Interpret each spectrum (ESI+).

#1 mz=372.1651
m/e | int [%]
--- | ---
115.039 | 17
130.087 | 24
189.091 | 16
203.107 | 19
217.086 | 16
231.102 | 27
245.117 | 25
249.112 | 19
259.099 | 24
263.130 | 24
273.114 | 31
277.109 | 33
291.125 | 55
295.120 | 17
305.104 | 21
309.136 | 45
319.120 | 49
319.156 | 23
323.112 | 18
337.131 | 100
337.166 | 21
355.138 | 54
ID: Ion formula C17H26NO8+; adduct and structure open. A better scan would help confirm this. RT 269 s.

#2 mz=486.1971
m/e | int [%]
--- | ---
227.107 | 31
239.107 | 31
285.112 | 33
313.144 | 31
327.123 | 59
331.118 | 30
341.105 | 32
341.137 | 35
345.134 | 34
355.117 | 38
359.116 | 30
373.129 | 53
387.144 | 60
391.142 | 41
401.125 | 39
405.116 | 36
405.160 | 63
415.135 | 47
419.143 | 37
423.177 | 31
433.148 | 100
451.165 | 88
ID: Ion formula C22H32NO11+; adduct and structure open. RT 269 s.

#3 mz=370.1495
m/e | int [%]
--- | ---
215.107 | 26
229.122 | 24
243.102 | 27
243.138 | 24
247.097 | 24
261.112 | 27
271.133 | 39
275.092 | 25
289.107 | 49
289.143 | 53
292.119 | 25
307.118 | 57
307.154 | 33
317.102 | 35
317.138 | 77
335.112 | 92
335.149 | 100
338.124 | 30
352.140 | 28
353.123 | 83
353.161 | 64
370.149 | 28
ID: Ion formula C17H24NO8+; adduct and structure open. (p = 0.99). RT 270 s.
Peak assignments: 215.107 C14H15O2+; 229.122 C15H17O2+; 243.102 C15H15O3+; 243.138 C16H19O2+; 247.097 C14H15O4+; 261.112 C15H17O4+; 275.092 C15H15O5+; 289.107 C16H17O5+; 292.119 C15H18NO5+; 307.118 C16H19O6+; 317.102 C17H17O6+; 335.112 C17H19O7+; 338.124 C16H20NO7+; 352.140 C17H22NO7+; 353.123 C17H21O8+; 370.149 precursor

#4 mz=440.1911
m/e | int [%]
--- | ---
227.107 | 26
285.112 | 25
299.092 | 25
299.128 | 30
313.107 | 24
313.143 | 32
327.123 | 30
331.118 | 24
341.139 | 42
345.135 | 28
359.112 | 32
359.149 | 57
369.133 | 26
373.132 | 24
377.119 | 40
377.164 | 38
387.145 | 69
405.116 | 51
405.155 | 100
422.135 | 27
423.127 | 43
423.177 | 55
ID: Ranked ion formulas (unconfirmed): C21H30NO9+ (score 0.21, explains 56%). Precursor loses H2O + NH3 to 405.155. RT 270 s.

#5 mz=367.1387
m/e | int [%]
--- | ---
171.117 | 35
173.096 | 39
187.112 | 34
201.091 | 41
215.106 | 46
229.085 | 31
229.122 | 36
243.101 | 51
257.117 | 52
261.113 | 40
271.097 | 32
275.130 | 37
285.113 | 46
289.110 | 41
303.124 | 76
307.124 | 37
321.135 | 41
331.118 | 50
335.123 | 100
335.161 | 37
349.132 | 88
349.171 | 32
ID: Precursor loses 2 H2O to 331.118, CH2O2 to 321.135, CH2O2 + H2O to 303.124. Small ions: 171.117 C13H15+. RT 271 s.

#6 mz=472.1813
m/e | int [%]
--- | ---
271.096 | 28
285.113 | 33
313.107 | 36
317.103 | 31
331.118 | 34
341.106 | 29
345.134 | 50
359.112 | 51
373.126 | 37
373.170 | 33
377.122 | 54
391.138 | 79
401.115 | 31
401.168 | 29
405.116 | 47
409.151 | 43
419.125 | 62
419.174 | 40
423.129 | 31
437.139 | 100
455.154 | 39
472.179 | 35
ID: Ion formula C21H30NO11+; adduct and structure open. RT 272 s.

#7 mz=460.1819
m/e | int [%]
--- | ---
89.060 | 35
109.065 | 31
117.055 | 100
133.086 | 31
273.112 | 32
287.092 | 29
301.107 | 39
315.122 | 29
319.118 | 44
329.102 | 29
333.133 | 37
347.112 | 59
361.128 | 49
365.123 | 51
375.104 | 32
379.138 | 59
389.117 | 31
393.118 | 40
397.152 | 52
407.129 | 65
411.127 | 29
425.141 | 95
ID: Likely formula C20H26O11 ([M+NH4]+, ion C20H30NO11+). (p = 0.74). RT 273 s.
Peak assignments: 89.060 C4H9O2+; 109.065 C7H9O+; 117.055 C5H9O3+; 133.086 C6H13O3+; 301.107 C17H17O5+; 315.122 C18H19O5+; 319.118 C17H19O6+; 329.102 C18H17O6+; 333.133 C18H21O6+; 347.112 C18H19O7+; 361.128 C19H21O7+; 365.123 C18H21O8+; 379.138 C19H23O8+; 393.118 C19H21O9+; 397.152 C19H25O9+

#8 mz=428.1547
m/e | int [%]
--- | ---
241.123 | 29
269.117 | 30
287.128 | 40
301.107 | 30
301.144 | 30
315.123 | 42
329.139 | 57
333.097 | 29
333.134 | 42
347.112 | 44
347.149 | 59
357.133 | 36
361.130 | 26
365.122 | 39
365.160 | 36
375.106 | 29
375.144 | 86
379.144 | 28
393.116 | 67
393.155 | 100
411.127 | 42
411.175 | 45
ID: Likely formula C19H22O10 ([M+NH4]+, ion C19H26NO10+). RT 274 s.

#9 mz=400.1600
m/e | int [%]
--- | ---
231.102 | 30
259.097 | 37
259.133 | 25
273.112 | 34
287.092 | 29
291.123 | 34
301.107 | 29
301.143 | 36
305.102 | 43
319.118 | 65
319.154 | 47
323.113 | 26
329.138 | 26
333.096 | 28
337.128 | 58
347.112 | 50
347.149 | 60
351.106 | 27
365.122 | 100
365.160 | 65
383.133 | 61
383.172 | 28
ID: Likely formula C18H22O9 ([M+NH4]+, ion C18H26NO9+). (p = 0.99). RT 275 s.
Peak assignments: 231.102 C14H15O3+; 259.097 C15H15O4+; 259.133 C16H19O3+; 273.112 C16H17O4+; 287.092 C16H15O5+; 291.123 C16H19O5+; 301.107 C17H17O5+; 305.102 C16H17O6+; 319.118 C17H19O6+; 323.113 C16H19O7+; 333.096 C17H17O7+; 337.128 C17H21O7+; 383.133 C18H23O9+

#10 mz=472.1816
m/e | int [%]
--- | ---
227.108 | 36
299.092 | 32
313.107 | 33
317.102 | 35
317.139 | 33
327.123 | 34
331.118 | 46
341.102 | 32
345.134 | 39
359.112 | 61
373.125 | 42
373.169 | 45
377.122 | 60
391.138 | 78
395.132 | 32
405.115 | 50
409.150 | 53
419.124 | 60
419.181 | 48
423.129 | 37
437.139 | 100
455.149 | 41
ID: Ion formula C21H30NO11+; adduct and structure open. (p = 1.00). RT 278 s.
Peak assignments: 227.108 C15H15O2+; 313.107 C18H17O5+; 317.139 C18H21O5+; 327.123 C19H19O5+; 331.118 C18H19O6+; 341.102 C19H17O6+; 345.134 C19H21O6+; 359.112 C19H19O7+; 377.122 C19H21O8+; 409.150 C20H25O9+; 419.181 C18H29NO10+•; 423.129 C20H23O10+

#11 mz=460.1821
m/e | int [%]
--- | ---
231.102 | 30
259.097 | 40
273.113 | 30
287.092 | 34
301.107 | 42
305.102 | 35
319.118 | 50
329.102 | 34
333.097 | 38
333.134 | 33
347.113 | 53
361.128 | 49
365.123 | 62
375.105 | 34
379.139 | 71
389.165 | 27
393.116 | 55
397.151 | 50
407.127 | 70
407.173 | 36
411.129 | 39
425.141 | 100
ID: Likely formula C20H26O11 ([M+NH4]+, ion C20H30NO11+). (p = 0.95). RT 280 s.
Peak assignments: 231.102 C14H15O3+; 301.107 C17H17O5+; 319.118 C17H19O6+; 329.102 C18H17O6+; 333.097 C17H17O7+; 333.134 C18H21O6+; 347.113 C18H19O7+; 361.128 C19H21O7+; 365.123 C18H21O8+; 379.139 C19H23O8+; 397.151 C19H25O9+; 411.129 C19H23O10+

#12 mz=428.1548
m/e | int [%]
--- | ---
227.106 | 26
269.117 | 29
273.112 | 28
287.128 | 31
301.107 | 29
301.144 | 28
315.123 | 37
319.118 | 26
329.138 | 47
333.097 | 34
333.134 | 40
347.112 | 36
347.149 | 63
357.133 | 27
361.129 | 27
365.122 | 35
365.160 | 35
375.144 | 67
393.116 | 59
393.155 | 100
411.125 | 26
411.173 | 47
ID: Likely formula C19H22O10 ([M+NH4]+, ion C19H26NO10+). (p = 0.89). RT 282 s.
Peak assignments: 227.106 C15H15O2+; 269.117 C17H17O3+; 273.112 C16H17O4+; 287.128 C17H19O4+; 301.107 C17H17O5+; 301.144 C18H21O4+; 315.123 C18H19O5+; 319.118 C17H19O6+; 333.097 C17H17O7+; 333.134 C18H21O6+; 365.122 C18H21O8+

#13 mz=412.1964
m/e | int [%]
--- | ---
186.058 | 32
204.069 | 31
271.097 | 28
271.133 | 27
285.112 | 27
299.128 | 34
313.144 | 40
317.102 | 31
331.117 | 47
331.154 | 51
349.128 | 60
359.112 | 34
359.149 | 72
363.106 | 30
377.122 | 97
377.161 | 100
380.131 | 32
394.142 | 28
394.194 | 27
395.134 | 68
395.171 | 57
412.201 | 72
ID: Precursor loses NH3 to 395.171, H2O + NH3 to 377.161. RT 283 s.

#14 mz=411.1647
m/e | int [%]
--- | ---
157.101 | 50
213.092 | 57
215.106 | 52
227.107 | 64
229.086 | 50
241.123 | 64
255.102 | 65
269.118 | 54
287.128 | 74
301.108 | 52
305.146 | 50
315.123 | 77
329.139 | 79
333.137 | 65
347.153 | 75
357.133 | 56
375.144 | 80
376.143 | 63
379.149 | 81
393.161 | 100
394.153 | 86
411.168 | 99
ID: Likely formula C20H26O9 ([M+H]+, ion C20H27O9+). (p = 0.82). RT 284 s.
Peak assignments: 157.101 C12H13+; 213.092 C14H13O2+; 215.106 C14H15O2+; 227.107 C15H15O2+; 229.086 C14H13O3+; 241.123 C16H17O2+; 269.118 C17H17O3+; 287.128 C17H19O4+; 301.108 C17H17O5+; 315.123 C18H19O5+; 329.139 C19H21O5+; 357.133 C20H21O6+; 375.144 C20H23O7+; 411.168 precursor

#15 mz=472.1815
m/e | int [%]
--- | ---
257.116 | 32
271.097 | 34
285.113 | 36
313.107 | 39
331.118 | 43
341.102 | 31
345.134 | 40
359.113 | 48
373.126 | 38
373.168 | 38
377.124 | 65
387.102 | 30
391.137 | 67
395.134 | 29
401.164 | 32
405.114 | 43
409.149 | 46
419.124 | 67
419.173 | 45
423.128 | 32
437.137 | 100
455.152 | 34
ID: Likely formula C21H26O11 ([M+NH4]+, ion C21H30NO11+). (p = 0.99). RT 284 s.
Peak assignments: 313.107 C18H17O5+; 331.118 C18H19O6+; 341.102 C19H17O6+; 345.134 C19H21O6+; 359.113 C19H19O7+; 377.124 C19H21O8+; 395.134 C19H23O9+; 409.149 C20H25O9+

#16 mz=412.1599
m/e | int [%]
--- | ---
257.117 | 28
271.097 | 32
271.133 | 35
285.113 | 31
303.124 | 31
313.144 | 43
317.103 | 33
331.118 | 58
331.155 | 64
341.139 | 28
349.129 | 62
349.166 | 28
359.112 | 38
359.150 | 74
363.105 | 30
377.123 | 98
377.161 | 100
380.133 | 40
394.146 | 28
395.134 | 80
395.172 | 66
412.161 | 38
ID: Likely formula C19H22O9 ([M+NH4]+, ion C19H26NO9+). (p = 0.89). RT 285 s.
Peak assignments: 257.117 C16H17O3+; 271.097 C16H15O4+; 271.133 C17H19O3+; 285.113 C17H17O4+; 303.124 C17H19O5+; 317.103 C17H17O6+; 331.118 C18H19O6+; 349.129 C18H21O7+; 359.112 C19H19O7+; 377.123 C19H21O8+; 395.134 C19H23O9+; 412.161 precursor

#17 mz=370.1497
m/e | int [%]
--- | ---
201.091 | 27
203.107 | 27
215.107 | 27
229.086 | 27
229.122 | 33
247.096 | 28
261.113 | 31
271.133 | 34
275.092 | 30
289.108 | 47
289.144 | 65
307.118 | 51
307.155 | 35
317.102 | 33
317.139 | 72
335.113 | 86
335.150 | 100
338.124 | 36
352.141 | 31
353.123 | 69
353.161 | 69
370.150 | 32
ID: Ion formula C17H24NO8+; adduct and structure open. (p = 0.99). RT 286 s.
Peak assignments: 201.091 C13H13O2+; 203.107 C13H15O2+; 215.107 C14H15O2+; 229.086 C14H13O3+; 229.122 C15H17O2+; 247.096 C14H15O4+; 261.113 C15H17O4+; 275.092 C15H15O5+; 289.108 C16H17O5+; 307.118 C16H19O6+; 317.102 C17H17O6+; 335.113 C17H19O7+; 338.124 C16H20NO7+; 352.141 C17H22NO7+; 353.123 C17H21O8+; 370.150 precursor

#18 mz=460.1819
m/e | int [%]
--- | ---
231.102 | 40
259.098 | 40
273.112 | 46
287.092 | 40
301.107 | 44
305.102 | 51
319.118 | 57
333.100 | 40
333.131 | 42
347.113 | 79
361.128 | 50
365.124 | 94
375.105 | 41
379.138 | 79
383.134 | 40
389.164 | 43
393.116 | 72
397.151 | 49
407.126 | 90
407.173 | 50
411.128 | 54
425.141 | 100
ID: Likely formula C20H26O11 ([M+NH4]+, ion C20H30NO11+). (p = 0.96). RT 288 s.
Peak assignments: 231.102 C14H15O3+; 301.107 C17H17O5+; 319.118 C17H19O6+; 347.113 C18H19O7+; 361.128 C19H21O7+; 365.124 C18H21O8+; 379.138 C19H23O8+; 383.134 C18H23O9+; 397.151 C19H25O9+; 411.128 C19H23O10+

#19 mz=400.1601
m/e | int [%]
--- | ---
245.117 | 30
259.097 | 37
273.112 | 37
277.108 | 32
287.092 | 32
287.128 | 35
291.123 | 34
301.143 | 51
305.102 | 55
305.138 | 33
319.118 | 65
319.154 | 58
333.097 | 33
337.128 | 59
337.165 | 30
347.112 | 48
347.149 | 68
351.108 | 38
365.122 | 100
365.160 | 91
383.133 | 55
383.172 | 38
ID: Likely formula C18H22O9 ([M+NH4]+, ion C18H26NO9+). (p = 0.99). RT 288 s.
Peak assignments: 245.117 C15H17O3+; 259.097 C15H15O4+; 273.112 C16H17O4+; 277.108 C15H17O5+; 287.092 C16H15O5+; 287.128 C17H19O4+; 291.123 C16H19O5+; 305.102 C16H17O6+; 305.138 C17H21O5+; 319.118 C17H19O6+; 333.097 C17H17O7+; 337.128 C17H21O7+; 347.112 C18H19O7+; 351.108 C17H19O8+; 383.133 C18H23O9+

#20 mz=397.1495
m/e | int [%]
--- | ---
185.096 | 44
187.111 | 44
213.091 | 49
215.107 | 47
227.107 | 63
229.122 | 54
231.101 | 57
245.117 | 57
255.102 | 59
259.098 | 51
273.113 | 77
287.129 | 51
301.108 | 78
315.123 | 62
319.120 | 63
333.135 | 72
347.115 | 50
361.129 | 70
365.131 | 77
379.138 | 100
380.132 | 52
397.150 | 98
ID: Likely formula C19H24O9 ([M+H]+, ion C19H25O9+). (p = 0.94). RT 290 s.
Peak assignments: 185.096 C13H13O+; 187.111 C13H15O+; 213.091 C14H13O2+; 215.107 C14H15O2+; 227.107 C15H15O2+; 229.122 C15H17O2+; 245.117 C15H17O3+; 255.102 C16H15O3+; 259.098 C15H15O4+; 273.113 C16H17O4+; 287.129 C17H19O4+; 301.108 C17H17O5+; 315.123 C18H19O5+; 319.120 C17H19O6+; 333.135 C18H21O6+; 361.129 C19H21O7+; 397.150 precursor

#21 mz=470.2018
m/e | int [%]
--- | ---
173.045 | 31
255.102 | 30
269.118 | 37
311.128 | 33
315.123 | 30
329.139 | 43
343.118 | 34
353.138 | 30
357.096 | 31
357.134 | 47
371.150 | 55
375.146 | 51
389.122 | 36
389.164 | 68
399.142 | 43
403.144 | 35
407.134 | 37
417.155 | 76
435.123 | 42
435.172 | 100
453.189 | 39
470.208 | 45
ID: Ion formula C22H32NO10+; adduct and structure open. (p = 0.99). RT 291 s.
Peak assignments: 173.045 C7H9O5+; 255.102 C16H15O3+; 311.128 C19H19O4+; 329.139 C19H21O5+; 343.118 C19H19O6+; 353.138 C21H21O5+; 357.134 C20H21O6+; 371.150 C21H23O6+; 375.146 C20H23O7+; 407.134 C20H23O9+; 417.155 C22H25O8+; 470.208 precursor

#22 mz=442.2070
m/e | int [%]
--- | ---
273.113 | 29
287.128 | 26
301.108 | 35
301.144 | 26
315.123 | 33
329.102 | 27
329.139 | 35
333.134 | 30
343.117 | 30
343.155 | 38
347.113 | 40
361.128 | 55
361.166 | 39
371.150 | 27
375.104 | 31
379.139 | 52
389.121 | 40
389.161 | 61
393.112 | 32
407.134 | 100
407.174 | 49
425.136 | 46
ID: Likely formula C21H28O9 ([M+NH4]+, ion C21H32NO9+). (p = 0.92). RT 291 s.
Peak assignments: 301.144 C18H21O4+; 315.123 C18H19O5+; 329.102 C18H17O6+; 329.139 C19H21O5+; 333.134 C18H21O6+; 343.117 C19H19O6+; 343.155 C20H23O5+; 347.113 C18H19O7+; 361.128 C19H21O7+; 361.166 C20H25O6+; 371.150 C21H23O6+; 379.139 C19H23O8+; 389.161 C21H25O7+

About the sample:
Source given for the study: environmental samples
MS platform: Q Exactive
Study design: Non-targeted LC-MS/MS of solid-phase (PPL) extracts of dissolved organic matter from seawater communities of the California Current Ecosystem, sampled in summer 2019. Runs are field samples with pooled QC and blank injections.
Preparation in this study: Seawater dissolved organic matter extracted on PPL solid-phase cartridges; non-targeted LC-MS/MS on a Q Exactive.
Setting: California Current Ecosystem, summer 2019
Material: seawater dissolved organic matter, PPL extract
Extract: PPL solid-phase extraction
Study: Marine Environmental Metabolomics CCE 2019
